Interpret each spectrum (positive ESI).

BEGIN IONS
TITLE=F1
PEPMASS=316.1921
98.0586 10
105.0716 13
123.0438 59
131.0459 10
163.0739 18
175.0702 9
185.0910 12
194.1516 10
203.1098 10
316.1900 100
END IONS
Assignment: Tentative composition C19H26NO3+. Retention time: 4.4 min.

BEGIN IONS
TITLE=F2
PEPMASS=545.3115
299.1385 10 C17H19N2O3+
348.2060 33 C22H26N3O+
361.2128 16 C20H29N2O4+
362.2271 11
406.2076 20
420.2287 85 C25H30N3O3+
421.2348 100 C25H31N3O3+•
422.2406 26
423.2462 10
543.3340 9
END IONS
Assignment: Tentative composition C32H41N4O4+. (p = 0.82). Retention time: 4.4 min.

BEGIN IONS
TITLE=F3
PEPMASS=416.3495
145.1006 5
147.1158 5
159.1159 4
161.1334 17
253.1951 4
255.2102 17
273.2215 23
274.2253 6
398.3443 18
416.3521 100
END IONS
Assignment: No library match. No formula scored well. Low-mass fragments fit 161.1334 C12H17+, 145.1006 C11H13+. Retention time: 4.4 min.

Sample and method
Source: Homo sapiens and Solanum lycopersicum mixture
Acquired on: maXis
Preparation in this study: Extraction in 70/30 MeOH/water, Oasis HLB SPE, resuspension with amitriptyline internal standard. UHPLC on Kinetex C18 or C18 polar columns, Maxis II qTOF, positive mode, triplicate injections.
Run details: material: mixture of human serum (NIST SRM 1950), human fecal extracts and tomato seedling extract; serum percent: 0; extract: 70/30 methanol/water, SPE Oasis HLB
Title: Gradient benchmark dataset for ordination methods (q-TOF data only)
